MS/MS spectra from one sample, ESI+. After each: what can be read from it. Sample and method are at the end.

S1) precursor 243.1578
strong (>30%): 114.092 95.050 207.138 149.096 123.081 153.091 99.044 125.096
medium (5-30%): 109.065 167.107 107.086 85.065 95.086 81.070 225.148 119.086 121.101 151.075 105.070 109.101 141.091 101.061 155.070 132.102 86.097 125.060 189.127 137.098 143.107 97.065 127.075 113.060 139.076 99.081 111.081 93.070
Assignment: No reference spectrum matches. No confident formula. Losses from the precursor: H2O to 225.148, 2 H2O to 207.138, 3 H2O to 189.127. By mass alone: 127.075 C7H11O2+, 125.096 C8H13O+, 125.060 C7H9O2+, 123.081 C8H11O+, 121.101 C9H13+, 113.060 C6H9O2+, 111.081 C7H11O+, 109.101 C8H13+, 109.065 C7H9O+, 107.086 C8H11+, 99.081 C6H11O+, 99.044 C5H7O2+, 97.065 C6H9O+, 95.086 C7H11+, 95.050 C6H7O+, 93.070 C7H9+, 86.097 C5H12N+, 85.065 C5H9O+, 81.070 C6H9+. Observed at 123 s.

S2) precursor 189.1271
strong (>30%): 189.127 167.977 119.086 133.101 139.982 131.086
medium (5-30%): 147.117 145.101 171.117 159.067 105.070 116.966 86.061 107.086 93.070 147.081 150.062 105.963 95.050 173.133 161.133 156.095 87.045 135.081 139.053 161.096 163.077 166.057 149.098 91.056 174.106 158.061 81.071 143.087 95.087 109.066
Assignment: The ion is C13H17O+. Observed at 124 s.

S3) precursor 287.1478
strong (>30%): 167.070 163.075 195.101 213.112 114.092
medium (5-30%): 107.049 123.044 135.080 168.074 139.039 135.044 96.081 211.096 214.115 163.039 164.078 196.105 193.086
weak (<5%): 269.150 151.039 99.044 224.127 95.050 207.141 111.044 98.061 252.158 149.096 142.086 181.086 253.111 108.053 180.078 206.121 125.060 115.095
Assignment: C14H23O6+; most likely C14H22O6 as [M+H]+. No structure assigned. Confidence 0.87. Observed at 124 s.
Chance of each structure for C14H22O6 [M+H]+: 0.14 COc1cc(CCCO)cc(OC)c1OC(CO)CO; 0.86 something else
Peaks: 213.112 C11H17O4+ (loss of C3H6O2); 211.096 C11H15O4+ (loss of C3H8O2); 195.101 C11H15O3+ (loss of C3H8O3); 193.086 C11H13O3+ (loss of C3H10O3); 167.070 C9H11O3+; 151.039 C8H7O3+; 139.039 C7H7O3+; 135.044 C8H7O2+; 123.044 C7H7O2+; 107.049 C7H7O+; 99.044 C5H7O2+

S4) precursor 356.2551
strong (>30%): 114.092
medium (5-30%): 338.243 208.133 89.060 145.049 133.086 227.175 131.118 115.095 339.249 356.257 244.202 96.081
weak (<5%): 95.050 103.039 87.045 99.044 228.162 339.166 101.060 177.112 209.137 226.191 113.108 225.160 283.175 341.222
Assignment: C18H34N3O4+; most likely C18H33N3O4 as [M+H]+. No structure assigned. Confidence 0.80. Observed at 125 s.
Chance of each structure for C18H33N3O4 [M+H]+: 0.13 CC(=O)CCCC(=O)NCCCCCC(=O)NCCCCCC(N)=O (in silico); 0.87 something else
Peaks: 356.257 C18H34N3O4+ precursor; 338.243 C18H32N3O3+ (loss of H2O); 244.202 C12H26N3O2+; 227.175 C12H23N2O2+; 208.133 C12H18NO2+; 145.049 C6H9O4+; 131.118 C6H15N2O+; 114.092 C6H12NO+; 103.039 C4H7O3+; 96.081 C6H10N+; 95.050 C6H7O+

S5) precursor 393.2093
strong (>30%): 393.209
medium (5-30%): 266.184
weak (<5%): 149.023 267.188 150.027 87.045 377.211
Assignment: Tentative composition C16H34NaO9+. Another ion of the same compound would help confirm this. Observed at 126 s.

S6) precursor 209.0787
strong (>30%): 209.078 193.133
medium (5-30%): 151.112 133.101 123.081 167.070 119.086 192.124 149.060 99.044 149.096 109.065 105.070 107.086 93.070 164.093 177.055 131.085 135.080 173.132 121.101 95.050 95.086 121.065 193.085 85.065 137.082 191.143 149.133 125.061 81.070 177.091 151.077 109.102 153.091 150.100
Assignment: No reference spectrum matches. No confident formula. By mass alone: 123.081 C8H11O+, 109.102 C8H13+, 109.065 C7H9O+, 107.086 C8H11+, 99.044 C5H7O2+, 95.086 C7H11+, 95.050 C6H7O+, 93.070 C7H9+, 85.065 C5H9O+, 81.070 C6H9+. Observed at 126 s.

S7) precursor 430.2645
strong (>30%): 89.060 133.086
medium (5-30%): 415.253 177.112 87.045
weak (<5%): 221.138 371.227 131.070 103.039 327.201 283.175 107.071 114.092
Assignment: C18H40NO10+; most likely C18H36O10 as [M+NH4]+. No structure assigned. Confidence 0.81. Observed at 127 s.
Peaks: 177.112 C8H17O4+; 89.060 C4H9O2+; 87.045 C4H7O2+

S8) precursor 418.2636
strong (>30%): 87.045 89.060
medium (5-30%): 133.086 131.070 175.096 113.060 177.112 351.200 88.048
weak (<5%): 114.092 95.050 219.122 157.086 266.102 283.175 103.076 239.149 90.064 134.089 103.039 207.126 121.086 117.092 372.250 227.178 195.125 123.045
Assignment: [M+NH4]+ of C17H36O10; a weak lead is COC(O)COCCOCCOCCOCCOCCOCCOCCO or something close to it. Confidence 0.50. Observed at 127 s.
Chance of each structure for C17H36O10 [M+NH4]+: 0.17 COC(O)COCCOCCOCCOCCOCCOCCOCCO; 0.83 something else
Peaks: 351.200 C16H31O8+ (loss of CH9NO2); 219.122 C10H19O5+; 177.112 C8H17O4+; 175.096 C8H15O4+; 157.086 C8H13O3+; 131.070 C6H11O3+; 113.060 C6H9O2+; 95.050 C6H7O+; 89.060 C4H9O2+; 87.045 C4H7O2+

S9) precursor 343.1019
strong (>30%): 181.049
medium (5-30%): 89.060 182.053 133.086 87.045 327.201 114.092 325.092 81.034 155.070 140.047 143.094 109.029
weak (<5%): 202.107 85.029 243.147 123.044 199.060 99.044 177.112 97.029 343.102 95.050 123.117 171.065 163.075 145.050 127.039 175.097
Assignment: [M+H-H2O]+ of C15H20O10; a weak lead is COc1cc(C(=O)OCC2OC(O)C(O)C(O)C2O)cc(OC)c1O or something close to it. Confidence 0.51. Observed at 128 s.
Chance of each structure for C15H20O10 [M+H-H2O]+: 0.38 COc1cc(C(=O)OCC2OC(O)C(O)C(O)C2O)cc(OC)c1O; 0.09 Benzoic acid + 1O, 2MeO, O-Hex, COc1cc(C(=O)OC2OC(CO)C(O)C(O)C2O)cc(OC)c1O; 0.53 something else
Peaks: 343.102 C15H19O9+ precursor; 325.092 C15H17O8+ (loss of H2O); 181.049 C9H9O4+; 155.070 C8H11O3+; 109.029 C6H5O2+; 89.060 C4H9O2+; 87.045 C4H7O2+; 85.029 C4H5O2+; 81.034 C5H5O+

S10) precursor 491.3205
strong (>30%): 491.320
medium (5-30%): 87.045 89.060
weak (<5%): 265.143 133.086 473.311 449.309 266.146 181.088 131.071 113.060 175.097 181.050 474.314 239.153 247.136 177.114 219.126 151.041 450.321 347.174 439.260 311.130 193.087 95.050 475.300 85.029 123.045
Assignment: C24H44N4NaO5+; most likely C24H44N4O5 as [M+Na]+. No structure assigned. Another ion of the same compound would help confirm this. Confidence 0.72. Observed at 128 s.
Peaks: 491.320 C24H44N4NaO5+ precursor; 473.311 C24H42N4NaO4+ (loss of H2O); 449.309 C22H42N4NaO4+ (loss of C2H2O); 239.153 C14H20N2Na+; 193.087 C11H13O3+; 181.088 C13H11N+•; 181.050 C9H9O4+; 175.097 C8H15O4+; 131.071 C6H11O3+; 113.060 C6H9O2+; 87.045 C4H7O2+

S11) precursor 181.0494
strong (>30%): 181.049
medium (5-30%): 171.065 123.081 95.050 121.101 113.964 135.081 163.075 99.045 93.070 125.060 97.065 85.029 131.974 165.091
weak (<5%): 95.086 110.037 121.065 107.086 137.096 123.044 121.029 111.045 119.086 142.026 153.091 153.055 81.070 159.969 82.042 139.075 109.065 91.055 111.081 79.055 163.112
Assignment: The ion is C9H9O4+. Observed at 129 s.

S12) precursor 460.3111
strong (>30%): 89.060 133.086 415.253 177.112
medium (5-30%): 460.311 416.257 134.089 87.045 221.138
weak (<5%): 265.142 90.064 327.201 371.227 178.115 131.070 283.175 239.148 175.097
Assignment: Tentatively PEG-10EO, CCOCCOCCOCCOCCOCCOCCOCCOCCOCCO (C20H42O10, [M+NH4]+). Confidence 0.55. Observed at 130 s.
Chance of each structure for C20H42O10 [M+NH4]+: 0.55 PEG-10EO, CCOCCOCCOCCOCCOCCOCCOCCOCCOCCO; 0.45 something else
Peaks: 460.311 C20H46NO10+ precursor; 415.253 C18H39O10+ (loss of C2H7N); 327.201 C14H31O8+; 221.138 C10H21O5+; 177.112 C8H17O4+; 89.060 C4H9O2+; 87.045 C4H7O2+

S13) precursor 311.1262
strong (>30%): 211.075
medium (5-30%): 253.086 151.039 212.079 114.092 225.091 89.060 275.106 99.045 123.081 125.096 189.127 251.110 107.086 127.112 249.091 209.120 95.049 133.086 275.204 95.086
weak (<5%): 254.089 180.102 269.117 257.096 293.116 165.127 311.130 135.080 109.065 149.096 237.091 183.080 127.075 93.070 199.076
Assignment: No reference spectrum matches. Formula candidates: C11H23N2O6S+ (score 0.11, explains 88%). By mass alone: 127.112 C8H15O+, 125.096 C8H13O+, 123.081 C8H11O+, 114.092 C6H12NO+, 107.086 C8H11+, 99.045 C5H7O2+, 95.086 C7H11+, 95.049 C6H7O+, 89.060 C4H9O2+. Observed at 131 s.

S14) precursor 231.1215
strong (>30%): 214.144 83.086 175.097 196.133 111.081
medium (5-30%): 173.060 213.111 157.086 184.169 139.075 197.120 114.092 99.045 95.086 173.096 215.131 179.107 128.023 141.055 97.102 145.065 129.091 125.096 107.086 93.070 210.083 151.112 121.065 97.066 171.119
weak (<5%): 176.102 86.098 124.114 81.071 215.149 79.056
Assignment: The ion is C11H19O5+. This scan alone may not settle the call. Confidence 0.96. Observed at 132 s.
Chance of each structure for C11H18O5 [M+H]+: 0.22 8-(oxiran-2-ylmethoxy)-8-oxooctanoic acid, O=C(O)CCCCCCC(=O)OCC1CO1; 0.03 O=C1CCCCCCC(=O)OC(CO)CO1 (in silico); 0.75 something else
Peaks: 213.111 C11H17O4+ (loss of H2O); 175.097 C8H15O4+ (loss of C3H4O); 157.086 C8H13O3+ (loss of C3H6O2); 151.112 C10H15O+ (loss of CH4O4); 145.065 C10H9O+ (loss of CH10O4); 141.055 C7H9O3+ (loss of C4H10O2); 139.075 C8H11O2+ (loss of C3H8O3); 129.091 C7H13O2+; 125.096 C8H13O+; 121.065 C8H9O+; 111.081 C7H11O+; 107.086 C8H11+; 99.045 C5H7O2+; 97.102 C7H13+; 95.086 C7H11+; 93.070 C7H9+; 83.086 C6H11+

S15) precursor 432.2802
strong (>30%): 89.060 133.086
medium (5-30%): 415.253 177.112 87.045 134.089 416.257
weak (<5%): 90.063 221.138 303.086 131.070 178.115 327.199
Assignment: [M+NH4]+ of C18H38O10, probably Nonaethylene glycol, OCCOCCOCCOCCOCCOCCOCCOCCOCCO. Class: Organooxygen compounds. Confidence 0.88. Observed at 132 s.
Chance of each structure for C18H38O10 [M+NH4]+: 0.88 Nonaethylene glycol, OCCOCCOCCOCCOCCOCCOCCOCCOCCO; 0.12 something else
Peaks: 415.253 C18H39O10+ (loss of NH3); 177.112 C8H17O4+ (piece *CCOCCOCCOCCO); 89.060 C4H9O2+ (piece *CCOCCO); 87.045 C4H7O2+

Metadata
Listed for the study as a whole: Homo sapiens, environmental samples
Instrument: Orbitrap (Q-Exactive)
Study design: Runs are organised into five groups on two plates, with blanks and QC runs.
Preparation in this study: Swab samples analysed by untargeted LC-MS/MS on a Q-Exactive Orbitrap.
This injection: material: swab
